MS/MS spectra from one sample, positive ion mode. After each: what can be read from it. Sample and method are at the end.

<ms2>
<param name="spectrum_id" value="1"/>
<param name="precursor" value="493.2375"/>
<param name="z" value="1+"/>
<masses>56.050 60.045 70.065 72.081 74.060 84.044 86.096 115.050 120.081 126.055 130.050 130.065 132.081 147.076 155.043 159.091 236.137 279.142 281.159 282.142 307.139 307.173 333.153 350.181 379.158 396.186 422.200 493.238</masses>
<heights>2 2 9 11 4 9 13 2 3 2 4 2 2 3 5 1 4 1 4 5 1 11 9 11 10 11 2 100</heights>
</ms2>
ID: Likely formula C20H34N6O7 ([M+Na]+, ion C20H34N6NaO7+). A better scan would help confirm this. (p = 0.88). Observed at 103 s.
Fragment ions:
56.050 C3H6N+
60.045 C2H6NO+
70.065 C4H8N+
72.081 C4H10N+
74.060 C3H8NO+
84.044 C4H6NO+
86.096 C5H12N+
115.050 C4H7N2O2+
120.081 C8H10N+
126.055 C6H8NO2+
130.050 C5H8NO3+
130.065 C9H8N+
132.081 C9H10N+
147.076 C5H11N2O3+
155.043 C4H8N2NaO3+
159.091 C10H11N2+
236.137 C10H19N3NaO2+
279.142 C8H19N6O5+
307.139 C14H19N4O4+ (loss of C6H15N2NaO3)
307.173 C10H23N6O5+ (loss of C10H11NaO2)
333.153 C14H22N4NaO4+ (loss of C6H12N2O3)
379.158 C15H24N4NaO6+ (loss of C5H10N2O)
396.186 C15H27N5NaO6+ (loss of C5H7NO)
422.200 C17H29N5NaO6+ (loss of C3H5NO)
493.238 precursor

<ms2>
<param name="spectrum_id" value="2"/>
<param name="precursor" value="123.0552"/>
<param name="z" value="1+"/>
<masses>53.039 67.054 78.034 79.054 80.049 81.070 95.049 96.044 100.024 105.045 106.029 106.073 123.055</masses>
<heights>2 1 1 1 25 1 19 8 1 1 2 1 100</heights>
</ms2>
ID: Tentatively Nicotinamide, NC(=O)c1cccnc1 or a related isomer (C6H6N2O, [M+H]+). Class: Pyridines and derivatives. (p = 0.67). Observed at 104 s.
Chance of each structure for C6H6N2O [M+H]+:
41% Nicotinamide, NC(=O)c1cccnc1
59% something else
Fragment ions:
53.039 C4H5+ (loss of C2H2N2O)
78.034 C5H4N+ (loss of CH3NO)
80.049 C5H6N+ (loss of HNCO)
96.044 C5H6NO+ (loss of HCN)
106.029 C6H4NO+ (loss of NH3)
123.055 precursor

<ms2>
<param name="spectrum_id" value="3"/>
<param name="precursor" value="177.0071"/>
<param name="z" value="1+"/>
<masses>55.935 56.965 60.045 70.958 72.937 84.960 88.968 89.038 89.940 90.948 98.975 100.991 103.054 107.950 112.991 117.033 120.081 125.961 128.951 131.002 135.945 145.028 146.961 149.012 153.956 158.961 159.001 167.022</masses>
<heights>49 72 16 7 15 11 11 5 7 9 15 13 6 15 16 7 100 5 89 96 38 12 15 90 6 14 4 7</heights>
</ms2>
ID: Reads as inorganic or metal-containing ion. (p = 0.80). Observed at 105 s.

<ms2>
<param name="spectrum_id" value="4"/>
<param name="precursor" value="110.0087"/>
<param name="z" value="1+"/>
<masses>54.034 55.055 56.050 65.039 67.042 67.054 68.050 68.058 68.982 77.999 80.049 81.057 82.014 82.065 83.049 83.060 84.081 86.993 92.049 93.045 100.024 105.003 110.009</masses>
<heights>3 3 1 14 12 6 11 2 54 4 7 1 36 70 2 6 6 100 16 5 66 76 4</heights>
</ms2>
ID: Likely magnesium adduct ion: MgC3H4NO2+. (p = 0.83). Observed at 105 s.

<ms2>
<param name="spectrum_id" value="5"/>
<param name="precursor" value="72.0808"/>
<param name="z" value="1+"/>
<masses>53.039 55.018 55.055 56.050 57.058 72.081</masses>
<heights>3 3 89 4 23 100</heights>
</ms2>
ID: Composition C4H10N+; not identified further. Possibly formed in the source. (p = 1.00). Observed at 106 s.
Fragment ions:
55.055 C4H7+ (loss of NH3)
56.050 C3H6N+ (loss of CH4)
72.081 precursor

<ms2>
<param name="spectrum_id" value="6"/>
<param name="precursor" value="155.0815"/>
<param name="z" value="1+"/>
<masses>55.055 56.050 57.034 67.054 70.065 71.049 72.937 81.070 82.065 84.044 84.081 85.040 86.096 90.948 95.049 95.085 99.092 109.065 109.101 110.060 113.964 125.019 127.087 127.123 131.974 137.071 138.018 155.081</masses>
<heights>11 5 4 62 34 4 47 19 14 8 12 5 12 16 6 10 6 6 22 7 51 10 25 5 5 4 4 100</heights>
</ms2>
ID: Best ion formula, uncertain: C7H11N2O2+. (p = 0.79). Observed at 107 s.
Fragment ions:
55.055 C4H7+ (loss of C3H4N2O2)
56.050 C3H6N+ (loss of C4H5NO2)
57.034 C3H5O+ (loss of C4H6N2O)
67.054 C5H7+ (loss of C2H4N2O2)
70.065 C4H8N+ (loss of C3H3NO2)
71.049 C4H7O+ (loss of C3H4N2O)
81.070 C6H9+ (loss of CH2N2O2)
82.065 C5H8N+ (loss of C2H3NO2)
84.044 C4H6NO+ (loss of C3H5NO)
84.081 C5H10N+ (loss of C2HNO2)
85.040 C3H5N2O+ (loss of C4H6O)
95.049 C6H7O+ (loss of CH4N2O)
99.092 C5H11N2+ (loss of C2O2)
110.060 C6H8NO+ (loss of CH3NO)
127.087 C6H11N2O+ (loss of CO)
137.071 C7H9N2O+ (loss of H2O)
155.081 precursor

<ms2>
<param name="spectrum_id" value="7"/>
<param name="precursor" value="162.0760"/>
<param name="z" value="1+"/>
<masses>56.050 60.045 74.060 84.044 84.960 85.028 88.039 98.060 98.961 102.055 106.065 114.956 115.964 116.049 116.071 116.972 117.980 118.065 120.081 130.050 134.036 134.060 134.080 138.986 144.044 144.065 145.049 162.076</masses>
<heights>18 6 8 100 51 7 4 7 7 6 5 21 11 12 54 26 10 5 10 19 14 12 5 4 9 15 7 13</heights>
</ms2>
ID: Tentatively Glutamic acid gamma methyl ester, COC(=O)CCC(N)C(=O)O (C6H11NO4, [M+H]+). Class: Carboxylic acids and derivatives. (p = 0.66). Observed at 108 s.
Chance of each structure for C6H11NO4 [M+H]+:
66% Glutamic acid gamma methyl ester, COC(=O)CCC(N)C(=O)O
34% something else
Fragment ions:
56.050 C3H6N+ (loss of C3H6O4)
60.045 C2H6NO+ (loss of C4H6O3)
74.060 C3H8NO+ (loss of C3H4O3)
84.044 C4H6NO+ (loss of C2H6O3)
85.028 C4H5O2+ (loss of C2H7NO2)
88.039 C3H6NO2+ (loss of C3H6O2)
98.060 C5H8NO+ (loss of CH2O2 + H2O)
102.055 C4H8NO2+ (loss of C2H4O2)
116.071 C5H10NO2+ (loss of CH2O2)
130.050 C5H8NO3+ (loss of CH4O)
134.080 C5H12NO3+ (loss of CO)
144.065 C6H10NO3+ (loss of H2O)
145.049 C6H9O4+ (loss of NH3)
162.076 precursor

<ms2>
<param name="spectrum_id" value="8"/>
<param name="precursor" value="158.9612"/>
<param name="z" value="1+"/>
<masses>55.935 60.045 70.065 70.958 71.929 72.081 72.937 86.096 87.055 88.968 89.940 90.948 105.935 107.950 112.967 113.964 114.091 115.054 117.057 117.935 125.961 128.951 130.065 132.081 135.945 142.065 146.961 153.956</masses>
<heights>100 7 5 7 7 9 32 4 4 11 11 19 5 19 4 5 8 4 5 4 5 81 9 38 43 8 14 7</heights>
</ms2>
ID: Likely iron adduct ion: FeC3H5NO3+. (p = 0.97). Observed at 108 s.

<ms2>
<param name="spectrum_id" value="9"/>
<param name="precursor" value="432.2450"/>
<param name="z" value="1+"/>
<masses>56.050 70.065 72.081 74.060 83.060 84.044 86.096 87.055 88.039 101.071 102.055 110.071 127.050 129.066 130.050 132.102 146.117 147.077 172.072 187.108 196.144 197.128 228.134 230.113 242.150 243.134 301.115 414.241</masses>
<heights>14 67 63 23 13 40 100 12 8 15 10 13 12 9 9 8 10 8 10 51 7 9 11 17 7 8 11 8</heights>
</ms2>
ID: Best ion formula, uncertain: C18H34N5O7+. A better scan would help confirm this. (p = 0.79). Observed at 109 s.
Fragment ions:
56.050 C3H6N+
70.065 C4H8N+
72.081 C4H10N+
74.060 C3H8NO+
83.060 C4H7N2+
84.044 C4H6NO+
86.096 C5H12N+
87.055 C3H7N2O+
88.039 C3H6NO2+
101.071 C4H9N2O+
102.055 C4H8NO2+
110.071 C5H8N3+
127.050 C5H7N2O2+
129.066 C5H9N2O2+
130.050 C5H8NO3+
132.102 C6H14NO2+
146.117 C7H16NO2+
147.077 C5H11N2O3+
172.072 C6H10N3O3+
187.108 C8H15N2O3+
196.144 C10H18N3O+
197.128 C10H17N2O2+
228.134 C10H18N3O3+
230.113 C9H16N3O4+
242.150 C11H20N3O3+ (loss of C7H14N2O4)
243.134 C11H19N2O4+ (loss of C7H15N3O3)

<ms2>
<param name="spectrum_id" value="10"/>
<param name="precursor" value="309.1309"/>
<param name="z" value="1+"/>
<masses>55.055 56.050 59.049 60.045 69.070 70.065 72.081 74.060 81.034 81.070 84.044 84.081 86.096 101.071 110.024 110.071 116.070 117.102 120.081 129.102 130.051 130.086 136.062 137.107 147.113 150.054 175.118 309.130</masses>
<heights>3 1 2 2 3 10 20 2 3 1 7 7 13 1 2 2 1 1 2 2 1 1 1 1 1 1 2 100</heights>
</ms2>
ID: Low-mass fragments fit 147.113 C6H15N2O2+, 137.107 C8H13N2+, 136.062 C5H6N5+, 130.086 C6H12NO2+, 129.102 C6H13N2O+, 120.081 C8H10N+, 117.102 C5H13N2O+, 116.070 C5H10NO2+, 110.071 C5H8N3+, 110.024 C5H4NO2+, 101.071 C4H9N2O+, 86.096 C5H12N+, 84.081 C5H10N+, 84.044 C4H6NO+, 81.070 C6H9+, 81.034 C5H5O+, 74.060 C3H8NO+, 72.081 C4H10N+, 70.065 C4H8N+, 69.070 C5H9+, 60.045 C2H6NO+, 59.049 C3H7O+, 56.050 C3H6N+, 55.055 C4H7+. Possible markers: 86.096 (leucine or isoleucine immonium), 84.081 (lysine or pipecolate immonium), 84.044 (glutamate or glutamine fragment). Tentative formulas, best first: C12H17N6O4+, score 0.18. Observed at 111 s.

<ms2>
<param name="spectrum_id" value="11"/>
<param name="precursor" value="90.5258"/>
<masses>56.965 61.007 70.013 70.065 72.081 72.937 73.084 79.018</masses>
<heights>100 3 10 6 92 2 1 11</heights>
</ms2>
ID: Unassigned. Observed at 112 s.

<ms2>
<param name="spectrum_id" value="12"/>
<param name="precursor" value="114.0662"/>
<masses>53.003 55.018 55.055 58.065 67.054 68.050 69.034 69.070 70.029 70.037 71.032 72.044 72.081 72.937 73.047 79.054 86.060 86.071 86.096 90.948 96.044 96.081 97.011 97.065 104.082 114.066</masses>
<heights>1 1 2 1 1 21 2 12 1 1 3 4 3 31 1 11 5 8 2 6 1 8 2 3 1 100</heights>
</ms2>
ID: Composition C4H8N3O+; not identified further. Observed at 112 s.

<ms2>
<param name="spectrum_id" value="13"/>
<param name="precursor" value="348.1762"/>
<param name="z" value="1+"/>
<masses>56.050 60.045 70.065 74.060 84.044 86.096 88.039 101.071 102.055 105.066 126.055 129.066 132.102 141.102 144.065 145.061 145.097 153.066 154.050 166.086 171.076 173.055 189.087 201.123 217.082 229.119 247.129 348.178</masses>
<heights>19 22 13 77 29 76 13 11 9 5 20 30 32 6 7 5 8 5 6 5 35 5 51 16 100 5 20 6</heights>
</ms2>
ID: Tentatively Thr-Asp-Ile, CCC(C)C(NC(=O)C(CC(=O)O)NC(=O)C(N)C(C)O)C(=O)O or a related isomer (C14H25N3O7, [M+H]+). Class: Polypeptides. (p = 0.52). Observed at 112 s.
Chance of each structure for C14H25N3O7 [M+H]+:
29% Thr-Asp-Ile, CCC(C)C(NC(=O)C(CC(=O)O)NC(=O)C(N)C(C)O)C(=O)O
10% Thr-Asp-Leu, CC(C)CC(NC(=O)C(CC(=O)O)NC(=O)C(N)C(C)O)C(=O)O
61% something else
Fragment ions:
56.050 C3H6N+
60.045 C2H6NO+
70.065 C4H8N+
74.060 C3H8NO+
84.044 C4H6NO+
86.096 C5H12N+
88.039 C3H6NO2+
101.071 C4H9N2O+
102.055 C4H8NO2+
105.066 C3H9N2O2+
126.055 C6H8NO2+
129.066 C5H9N2O2+
132.102 C6H14NO2+
141.102 C7H13N2O+
144.065 C6H10NO3+
145.061 C5H9N2O3+
145.097 C6H13N2O2+
153.066 C7H9N2O2+ (loss of C7H17NO5)
154.050 C7H8NO3+ (loss of C7H18N2O4)
166.086 C9H12NO2+ (loss of C5H14N2O5)
171.076 C7H11N2O3+ (loss of C7H15NO4)
173.055 C6H9N2O4+ (loss of C8H17NO3)
189.087 C7H13N2O4+ (loss of C7H13NO3)
201.123 C9H17N2O3+ (loss of C5H9NO4)
217.082 C8H13N2O5+ (loss of C6H13NO2)
229.119 C10H17N2O4+ (loss of C4H9NO3)
247.129 C10H19N2O5+ (loss of C4H7NO2)
348.178 precursor

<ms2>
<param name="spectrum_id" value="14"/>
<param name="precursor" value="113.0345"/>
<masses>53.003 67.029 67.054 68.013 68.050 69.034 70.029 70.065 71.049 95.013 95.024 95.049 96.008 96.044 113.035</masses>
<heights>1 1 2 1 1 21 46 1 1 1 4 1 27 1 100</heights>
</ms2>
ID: Tentatively Uracil, O=c1cc[nH]c(=O)[nH]1 or a related isomer (C4H4N2O2, [M+H]+). Class: Diazines. (p = 0.58). Observed at 113 s.
Chance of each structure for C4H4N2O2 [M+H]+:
40% Uracil, O=c1cc[nH]c(=O)[nH]1
60% something else
Fragment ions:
70.029 C3H4NO+ (loss of HNCO)
95.024 C4H3N2O+ (loss of H2O)
96.008 C4H2NO2+ (loss of NH3)
113.035 precursor

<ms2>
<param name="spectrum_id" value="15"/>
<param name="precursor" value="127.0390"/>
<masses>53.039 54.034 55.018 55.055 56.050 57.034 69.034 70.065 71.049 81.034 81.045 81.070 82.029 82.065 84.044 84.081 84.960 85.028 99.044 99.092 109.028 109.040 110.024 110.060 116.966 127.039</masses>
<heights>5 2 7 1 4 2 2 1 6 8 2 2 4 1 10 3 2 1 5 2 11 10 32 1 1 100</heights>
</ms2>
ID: Neutral losses: H2O to 109.028, CO to 99.044, CH2O2 to 81.034, C2H2O3 to 53.039. Low-mass fragments fit 109.028 C6H5O2+, 99.044 C5H7O2+, 82.029 C4H4NO+, 81.045 C4H5N2+, 81.034 C5H5O+, 71.049 C4H7O+, 69.034 C4H5O+, 57.034 C3H5O+, 55.018 C3H3O+, 54.034 C3H4N+, 53.039 C4H5+. Observed at 113 s.

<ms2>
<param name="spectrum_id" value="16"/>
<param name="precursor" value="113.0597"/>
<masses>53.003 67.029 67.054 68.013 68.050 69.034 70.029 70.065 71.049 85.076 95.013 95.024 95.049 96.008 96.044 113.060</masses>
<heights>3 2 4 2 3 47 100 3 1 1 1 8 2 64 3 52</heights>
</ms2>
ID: Likely formula C6H8O2 ([M+H]+, ion C6H9O2+). Observed at 113 s.

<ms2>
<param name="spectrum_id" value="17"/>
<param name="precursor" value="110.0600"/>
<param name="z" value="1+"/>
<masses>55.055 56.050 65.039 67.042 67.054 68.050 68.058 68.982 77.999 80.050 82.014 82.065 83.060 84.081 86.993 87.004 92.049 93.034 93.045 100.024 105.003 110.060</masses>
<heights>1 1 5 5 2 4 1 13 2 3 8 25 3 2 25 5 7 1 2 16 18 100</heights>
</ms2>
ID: Composition C6H8NO+; not identified further. A better scan would help confirm this. Observed at 113 s.

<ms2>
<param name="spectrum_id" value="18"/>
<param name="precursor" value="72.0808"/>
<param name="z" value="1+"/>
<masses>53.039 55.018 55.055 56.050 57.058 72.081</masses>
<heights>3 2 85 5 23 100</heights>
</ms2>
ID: Composition C4H10N+; not identified further. Possibly formed in the source. (p = 1.00). Observed at 116 s.
Fragment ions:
55.055 C4H7+ (loss of NH3)
56.050 C3H6N+ (loss of CH4)
72.081 precursor

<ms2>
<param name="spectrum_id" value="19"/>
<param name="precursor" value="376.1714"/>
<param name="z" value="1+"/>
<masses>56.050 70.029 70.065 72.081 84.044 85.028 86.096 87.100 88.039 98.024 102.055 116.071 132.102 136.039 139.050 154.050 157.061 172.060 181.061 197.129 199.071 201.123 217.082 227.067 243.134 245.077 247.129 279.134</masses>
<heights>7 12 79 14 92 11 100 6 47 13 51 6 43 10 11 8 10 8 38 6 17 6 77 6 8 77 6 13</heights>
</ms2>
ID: Likely formula C15H25N3O8 ([M+H]+, ion C15H26N3O8+). Class: Polypeptides. (p = 0.97). Observed at 118 s.
Chance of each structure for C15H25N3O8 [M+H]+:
12% Asp-Glu-Ile, CCC(C)C(NC(=O)C(CCC(=O)O)NC(=O)C(N)CC(=O)O)C(=O)O
10% Asp-Glu-Leu, CC(C)CC(NC(=O)C(CCC(=O)O)NC(=O)C(N)CC(=O)O)C(=O)O
3% Glu-Asp-Leu, CC(C)CC(NC(=O)C(CC(=O)O)NC(=O)C(N)CCC(=O)O)C(=O)O
75% something else
Fragment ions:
56.050 C3H6N+
70.029 C3H4NO+
70.065 C4H8N+
72.081 C4H10N+
84.044 C4H6NO+
85.028 C4H5O2+
86.096 C5H12N+
88.039 C3H6NO2+
98.024 C4H4NO2+
102.055 C4H8NO2+
116.071 C5H10NO2+
132.102 C6H14NO2+
136.039 C7H6NO2+
139.050 C6H7N2O2+
154.050 C7H8NO3+
157.061 C6H9N2O3+
172.060 C7H10NO4+
181.061 C8H9N2O3+ (loss of C7H17NO5)
197.129 C10H17N2O2+ (loss of C5H9NO6)
199.071 C8H11N2O4+ (loss of C7H15NO4)
201.123 C9H17N2O3+ (loss of C6H9NO5)
217.082 C8H13N2O5+ (loss of C7H13NO3)
227.067 C9H11N2O5+ (loss of C6H15NO3)
243.134 C11H19N2O4+ (loss of C4H7NO4)
245.077 C9H13N2O6+ (loss of C6H13NO2)
247.129 C10H19N2O5+ (loss of C5H7NO3)
279.134 C14H19N2O4+ (loss of CH7NO4)

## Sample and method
Source: Mus musculus
Acquired on: Q Exactive
Preparation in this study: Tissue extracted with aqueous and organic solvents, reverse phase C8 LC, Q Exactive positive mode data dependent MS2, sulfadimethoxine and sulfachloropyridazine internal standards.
Treatment: Trypanosoma cruzi infection
Time: 12 days post infection
Method: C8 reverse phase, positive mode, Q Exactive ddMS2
Material: small intestine contents
Title: Mice GIMap Small-Intestine Positive
